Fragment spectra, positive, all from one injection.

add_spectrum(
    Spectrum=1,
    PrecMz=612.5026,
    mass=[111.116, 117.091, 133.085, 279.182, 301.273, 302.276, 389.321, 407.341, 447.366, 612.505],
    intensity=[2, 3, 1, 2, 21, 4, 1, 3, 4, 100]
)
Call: Tentative composition C32H70NO9+. It comes off at 1952 s.
Peaks: m/z 612.505 C32H70NO9+ precursor; m/z 301.273 C18H37O3+; m/z 117.091 C6H13O2+; m/z 111.116 C8H15+

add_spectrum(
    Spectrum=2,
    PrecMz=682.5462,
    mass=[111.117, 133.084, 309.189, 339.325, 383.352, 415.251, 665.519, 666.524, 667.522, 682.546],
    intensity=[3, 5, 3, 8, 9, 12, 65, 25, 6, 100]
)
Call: Ion C36H76NO10+, likely [M+NH4]+ of C36H72O10; structure open. It comes off at 1982 s.
Candidates for C36H72O10 [M+NH4]+, with the chance of each: CCCCCCCCC=CCCCCCCCCOCCOCCOCCOCCOCCOCCOCCOCCOCCO 0.45; CCCCCCCCCCCCCCCCCCCC(=O)OCCOCCOCCOCCOCCOCCOCCOCCO (in silico) 0.04; something else 0.51
Peaks: m/z 682.546 C36H76NO10+ precursor; m/z 665.519 C36H73O10+; m/z 415.251 C18H39O10+; m/z 339.325 C22H43O2+; m/z 111.117 C8H15+

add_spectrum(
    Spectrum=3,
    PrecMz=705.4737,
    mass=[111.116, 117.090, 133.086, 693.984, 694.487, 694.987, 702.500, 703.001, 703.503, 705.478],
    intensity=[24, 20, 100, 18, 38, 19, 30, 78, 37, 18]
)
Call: Small ions: 111.116 C8H15+. It comes off at 1912 s.

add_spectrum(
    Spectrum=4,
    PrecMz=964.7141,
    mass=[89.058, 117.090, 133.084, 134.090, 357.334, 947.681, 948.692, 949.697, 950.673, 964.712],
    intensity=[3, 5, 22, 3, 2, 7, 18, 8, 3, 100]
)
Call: Neutral losses: NH3 to 947.681. Small ions: 89.058 C4H9O2+. It comes off at 1941 s.

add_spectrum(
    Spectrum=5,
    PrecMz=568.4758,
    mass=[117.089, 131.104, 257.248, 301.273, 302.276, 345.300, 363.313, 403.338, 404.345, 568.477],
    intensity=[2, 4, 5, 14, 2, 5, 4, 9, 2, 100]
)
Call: Ion C30H66NO8+, likely [M+NH4]+ of C30H62O8; structure open. It comes off at 1965 s.

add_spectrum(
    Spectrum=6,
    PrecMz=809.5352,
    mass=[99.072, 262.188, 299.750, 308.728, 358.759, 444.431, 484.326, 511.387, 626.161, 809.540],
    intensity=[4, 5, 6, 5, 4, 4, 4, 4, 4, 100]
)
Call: Tentative composition C40H82KO13+. This ion alone may not settle the call. It comes off at 1961 s.

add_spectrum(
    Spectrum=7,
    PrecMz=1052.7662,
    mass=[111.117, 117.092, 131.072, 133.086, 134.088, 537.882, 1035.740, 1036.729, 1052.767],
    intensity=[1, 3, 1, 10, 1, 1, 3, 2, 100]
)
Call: Ion C52H110NO19+, likely [M+NH4]+ of C52H106O19; structure open. It comes off at 1933 s.
Candidates for C52H106O19 [M+NH4]+, with the chance of each: CCCCCCCCCCCCCCCCOCCOCCOCCOCCOCCOCCOCCOCCOCCOCCOCCOCCOCCOCCOCCOCCOCCOCCO 0.46; something else 0.54
Peaks: m/z 1052.767 C52H110NO19+ precursor; m/z 1036.729 C51H106NO19+; m/z 1035.740 C52H107O19+; m/z 133.086 C6H13O3+; m/z 117.092 C6H13O2+; m/z 111.117 C8H15+

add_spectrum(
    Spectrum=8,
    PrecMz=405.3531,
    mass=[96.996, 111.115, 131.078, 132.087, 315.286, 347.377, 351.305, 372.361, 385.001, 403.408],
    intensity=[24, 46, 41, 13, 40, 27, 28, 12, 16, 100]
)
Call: Tentative composition C23H49O5+. This ion alone may not settle the call. Much of the strong signal is not assigned to this ion. It comes off at 1953 s.

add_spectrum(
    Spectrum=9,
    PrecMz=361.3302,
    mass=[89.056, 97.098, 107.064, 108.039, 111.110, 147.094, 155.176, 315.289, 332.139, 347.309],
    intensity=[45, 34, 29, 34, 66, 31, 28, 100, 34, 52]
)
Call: Neutral losses: C2H6O to 315.289. It comes off at 1907 s.

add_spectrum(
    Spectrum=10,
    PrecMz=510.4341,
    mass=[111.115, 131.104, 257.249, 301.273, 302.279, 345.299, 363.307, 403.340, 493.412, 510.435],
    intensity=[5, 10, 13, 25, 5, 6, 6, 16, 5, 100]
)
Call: Ion C27H60NO7+, likely [M+NH4]+ of C27H56O7; structure open. It comes off at 1917 s.

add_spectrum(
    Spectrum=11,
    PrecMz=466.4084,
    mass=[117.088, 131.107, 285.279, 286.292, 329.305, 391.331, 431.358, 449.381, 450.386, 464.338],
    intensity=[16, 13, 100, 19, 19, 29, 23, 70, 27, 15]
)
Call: Neutral losses: NH3 to 449.381. It comes off at 1896 s.

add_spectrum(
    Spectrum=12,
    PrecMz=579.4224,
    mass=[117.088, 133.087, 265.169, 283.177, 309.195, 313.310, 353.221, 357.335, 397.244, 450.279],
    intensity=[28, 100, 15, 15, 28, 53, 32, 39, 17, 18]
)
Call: Not annotated. It comes off at 1920 s.

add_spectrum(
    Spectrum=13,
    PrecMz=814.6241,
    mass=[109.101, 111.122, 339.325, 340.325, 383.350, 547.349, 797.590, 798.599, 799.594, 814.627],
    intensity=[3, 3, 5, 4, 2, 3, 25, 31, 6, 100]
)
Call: Neutral losses: NH3 to 797.590. Small ions: 109.101 C8H13+. It comes off at 1968 s.

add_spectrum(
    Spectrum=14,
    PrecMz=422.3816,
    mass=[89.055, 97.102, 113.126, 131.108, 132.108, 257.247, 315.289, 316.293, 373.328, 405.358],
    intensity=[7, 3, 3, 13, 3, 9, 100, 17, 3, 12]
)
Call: Ion C23H52NO5+, likely [M+NH4]+ of C23H48O5; structure open. Much of the strong signal is not assigned to this ion. It comes off at 1953 s.

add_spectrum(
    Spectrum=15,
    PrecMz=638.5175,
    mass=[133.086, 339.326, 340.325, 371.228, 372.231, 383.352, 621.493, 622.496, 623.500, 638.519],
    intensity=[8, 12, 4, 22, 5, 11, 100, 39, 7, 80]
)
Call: Ion C34H72NO9+, likely [M+NH4]+ of C34H68O9; structure open. It comes off at 1987 s.
Candidates for C34H68O9 [M+NH4]+, with the chance of each: CCCCCCCCC=CCCCCCCCCOCCOCCOCCOCCOCCOCCOCCOCCO 0.40; something else 0.60
Peaks: m/z 638.519 C34H72NO9+ precursor; m/z 621.493 C34H69O9+; m/z 371.228 C16H35O9+; m/z 339.326 C22H43O2+

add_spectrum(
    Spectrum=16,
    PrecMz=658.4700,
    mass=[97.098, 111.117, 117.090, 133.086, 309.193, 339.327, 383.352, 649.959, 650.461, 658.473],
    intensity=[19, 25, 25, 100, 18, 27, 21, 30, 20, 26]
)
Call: Tentative composition C32H68NO12+. It comes off at 1920 s.
Candidates for C32H64O12 [M+NH4]+, with the chance of each: CCCCCCCCCCCC(=O)OCCOCCOCCOCCOCCOCCOCCOCCOCCOCCO 0.18; something else 0.82
Peaks: m/z 658.473 C32H68NO12+ precursor; m/z 339.327 C22H43O2+; m/z 133.086 C6H13O3+; m/z 117.090 C6H13O2+; m/z 111.117 C8H15+

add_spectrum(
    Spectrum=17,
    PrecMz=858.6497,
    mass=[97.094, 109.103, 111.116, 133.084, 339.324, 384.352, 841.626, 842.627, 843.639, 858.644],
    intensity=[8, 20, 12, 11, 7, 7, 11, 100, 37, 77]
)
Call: Small ions: 111.116 C8H15+. It comes off at 1967 s.

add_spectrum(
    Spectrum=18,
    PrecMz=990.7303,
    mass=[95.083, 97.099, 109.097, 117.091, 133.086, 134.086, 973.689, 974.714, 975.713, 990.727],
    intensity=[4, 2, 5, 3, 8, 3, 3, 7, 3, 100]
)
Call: Unassigned. It comes off at 1954 s.

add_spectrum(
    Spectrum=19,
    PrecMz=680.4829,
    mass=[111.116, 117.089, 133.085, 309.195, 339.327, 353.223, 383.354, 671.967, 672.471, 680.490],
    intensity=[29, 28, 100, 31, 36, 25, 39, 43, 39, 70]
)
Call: Small ions: 111.116 C8H15+. It comes off at 1914 s.

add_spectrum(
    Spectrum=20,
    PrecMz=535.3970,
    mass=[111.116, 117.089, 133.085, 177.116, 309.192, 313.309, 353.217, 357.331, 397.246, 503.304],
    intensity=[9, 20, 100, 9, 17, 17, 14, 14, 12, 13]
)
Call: Tentative composition C32H55O6+. It comes off at 1932 s.
Peaks: m/z 357.331 C22H45O3+; m/z 313.309 C20H41O2+; m/z 117.089 C6H13O2+; m/z 111.116 C8H15+

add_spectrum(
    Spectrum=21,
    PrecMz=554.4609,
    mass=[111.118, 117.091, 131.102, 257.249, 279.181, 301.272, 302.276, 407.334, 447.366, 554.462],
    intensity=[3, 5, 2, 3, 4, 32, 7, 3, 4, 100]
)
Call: Ion C29H64NO8+, likely [M+NH4]+ of C29H60O8; structure open. It comes off at 1904 s.
Peaks: m/z 554.462 C29H64NO8+ precursor; m/z 407.334 C22H47O6+; m/z 301.272 C18H37O3+; m/z 257.249 C16H33O2+; m/z 117.091 C6H13O2+; m/z 111.118 C8H15+

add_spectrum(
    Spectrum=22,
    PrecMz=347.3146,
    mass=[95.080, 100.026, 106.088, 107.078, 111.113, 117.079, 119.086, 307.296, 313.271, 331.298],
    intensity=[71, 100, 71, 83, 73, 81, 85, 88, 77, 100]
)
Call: Composition C20H43O4+; not identified further. This ion alone may not settle the call. Much of the strong signal is not assigned to this ion. It comes off at 1904 s.

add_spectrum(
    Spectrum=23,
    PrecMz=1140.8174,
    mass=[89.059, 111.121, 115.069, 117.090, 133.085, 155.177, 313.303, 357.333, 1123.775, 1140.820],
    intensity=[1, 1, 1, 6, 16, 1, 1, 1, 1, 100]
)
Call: Ion C56H118NO21+, likely [M+NH4]+ of C56H114O21; structure open. It comes off at 1923 s.
Candidates for C56H114O21 [M+NH4]+, with the chance of each: Polyethylene glycol cetyl ether, CCCCCCCCCCCCCCCCOCCOCCOCCOCCOCCOCCOCCOCCOCCOCCOCCOCCOCCOCCOCCOCCOCCOCCOCCOCCO 0.52; CC(C)CCCCCCCCCCCCCOCCOCCOCCOCCOCCOCCOCCOCCOCCOCCOCCOCCOCCOCCOCCOCCOCCOCCOCCOCCO 0.03; something else 0.45
Peaks: m/z 1140.820 C56H118NO21+ precursor; m/z 357.333 C22H45O3+; m/z 155.177 C11H23+; m/z 133.085 C6H13O3+; m/z 117.090 C6H13O2+; m/z 89.059 C4H9O2+

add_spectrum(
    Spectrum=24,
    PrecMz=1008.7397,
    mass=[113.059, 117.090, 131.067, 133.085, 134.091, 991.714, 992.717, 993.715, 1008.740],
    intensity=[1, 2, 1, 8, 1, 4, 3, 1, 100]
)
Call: Tentatively CCCCCCCCCCCCCCCCOCCOCCOCCOCCOCCOCCOCCOCCOCCOCCOCCOCCOCCOCCOCCOCCOCCO or a related isomer (C50H102O18, [M+NH4]+). Class: Organooxygen compounds. It comes off at 1937 s.
Candidates for C50H102O18 [M+NH4]+, with the chance of each: CCCCCCCCCCCCCCCCOCCOCCOCCOCCOCCOCCOCCOCCOCCOCCOCCOCCOCCOCCOCCOCCOCCO 0.64; something else 0.36
Peaks: m/z 1008.740 C50H106NO18+ precursor; m/z 991.714 C50H103O18+; m/z 133.085 C6H13O3+; m/z 117.090 C6H13O2+; m/z 113.059 C6H9O2+

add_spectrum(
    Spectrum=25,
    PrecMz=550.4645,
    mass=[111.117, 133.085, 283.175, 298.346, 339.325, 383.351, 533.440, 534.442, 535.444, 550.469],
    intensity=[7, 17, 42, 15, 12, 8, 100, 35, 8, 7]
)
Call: Tentatively CCCCCCCCC=CCCCCCCCCOCCOCCOCCOCCOCCOCCO or a related isomer (C30H60O7, [M+NH4]+). It comes off at 1993 s.
Candidates for C30H60O7 [M+NH4]+, with the chance of each: CCCCCCCCC=CCCCCCCCCOCCOCCOCCOCCOCCOCCO 0.54; something else 0.46
Peaks: m/z 550.469 C30H64NO7+ precursor; m/z 533.440 C30H61O7+; m/z 298.346 C20H44N+; m/z 283.175 C12H27O7+; m/z 111.117 C8H15+

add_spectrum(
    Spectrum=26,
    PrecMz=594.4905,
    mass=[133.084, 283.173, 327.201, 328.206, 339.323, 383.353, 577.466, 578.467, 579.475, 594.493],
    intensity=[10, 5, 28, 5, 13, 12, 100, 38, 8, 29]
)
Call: Tentatively CCCCCCCCC=CCCCCCCCCOCCOCCOCCOCCOCCOCCOCCO or a related isomer (C32H64O8, [M+NH4]+). It comes off at 1988 s.
Candidates for C32H64O8 [M+NH4]+, with the chance of each: CCCCCCCCC=CCCCCCCCCOCCOCCOCCOCCOCCOCCOCCO 0.56; something else 0.44
Peaks: m/z 594.493 C32H68NO8+ precursor; m/z 577.466 C32H65O8+; m/z 327.201 C14H31O8+; m/z 283.173 C12H27O7+

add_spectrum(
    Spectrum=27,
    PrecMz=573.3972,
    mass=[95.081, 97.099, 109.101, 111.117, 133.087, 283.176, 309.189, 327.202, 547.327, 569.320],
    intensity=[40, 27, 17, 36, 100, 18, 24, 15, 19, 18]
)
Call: Small ions: 111.117 C8H15+, 109.101 C8H13+. It comes off at 1944 s.

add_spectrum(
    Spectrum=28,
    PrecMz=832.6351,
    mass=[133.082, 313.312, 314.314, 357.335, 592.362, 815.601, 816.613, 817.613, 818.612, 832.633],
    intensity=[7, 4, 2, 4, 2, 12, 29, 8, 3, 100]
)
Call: Ion C42H90NO14+, likely [M+NH4]+ of C42H86O14; structure open. It comes off at 1954 s.

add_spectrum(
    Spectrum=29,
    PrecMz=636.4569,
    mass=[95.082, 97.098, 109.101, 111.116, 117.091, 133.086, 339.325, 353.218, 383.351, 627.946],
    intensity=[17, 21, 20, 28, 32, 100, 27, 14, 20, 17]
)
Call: Small ions: 111.116 C8H15+. It comes off at 1926 s.

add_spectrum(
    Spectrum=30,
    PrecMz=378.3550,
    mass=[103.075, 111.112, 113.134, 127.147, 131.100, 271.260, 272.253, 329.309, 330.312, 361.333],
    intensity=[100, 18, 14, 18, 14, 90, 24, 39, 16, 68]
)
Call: Ion C21H48NO4+, likely [M+NH4]+ of C21H44O4; structure open. A better scan would help confirm this. It comes off at 1980 s.
Peaks: m/z 361.333 C21H45O4+; m/z 127.147 C9H19+; m/z 113.134 C8H17+; m/z 103.075 C5H11O2+

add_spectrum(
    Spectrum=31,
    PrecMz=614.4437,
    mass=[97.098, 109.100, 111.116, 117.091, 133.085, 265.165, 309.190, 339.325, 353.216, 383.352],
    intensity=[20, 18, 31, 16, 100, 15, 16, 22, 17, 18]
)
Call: Tentative composition C30H64NO11+. It comes off at 1929 s.
Peaks: m/z 353.216 C16H33O8+; m/z 309.190 C14H29O7+; m/z 265.165 C12H25O6+; m/z 133.085 C6H13O3+; m/z 117.091 C6H13O2+; m/z 111.116 C8H15+; m/z 109.100 C8H13+

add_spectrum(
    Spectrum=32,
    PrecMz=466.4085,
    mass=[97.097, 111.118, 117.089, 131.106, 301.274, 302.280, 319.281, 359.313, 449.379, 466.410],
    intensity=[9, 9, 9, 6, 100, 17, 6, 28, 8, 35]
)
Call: Ion C25H56NO6+, likely [M+NH4]+ of C25H52O6; structure open. Much of the strong signal is not assigned to this ion. It comes off at 1932 s.

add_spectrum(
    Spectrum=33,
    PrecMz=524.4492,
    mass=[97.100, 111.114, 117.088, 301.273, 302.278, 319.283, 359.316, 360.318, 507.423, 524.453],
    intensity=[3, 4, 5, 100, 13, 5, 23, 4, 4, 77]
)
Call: Tentative composition C28H62NO7+. Much of the strong signal is not assigned to this ion. It comes off at 1979 s.

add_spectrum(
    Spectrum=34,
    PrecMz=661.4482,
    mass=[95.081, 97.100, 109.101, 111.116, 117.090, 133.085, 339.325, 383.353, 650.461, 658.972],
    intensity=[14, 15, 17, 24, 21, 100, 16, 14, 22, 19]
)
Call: Small ions: 111.116 C8H15+, 97.100 C7H13+. It comes off at 1925 s.

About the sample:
Organism or sample type: Bacteria (unidentified marine isolate)
Instrument: micrOTOF-Q II
Insecticidal activity class: C
Material: bacterial culture extract
Medium: A1 liquid medium
Method: C18 reverse phase, ESI positive, micrOTOF-Q II
Extract: ethyl acetate
Title: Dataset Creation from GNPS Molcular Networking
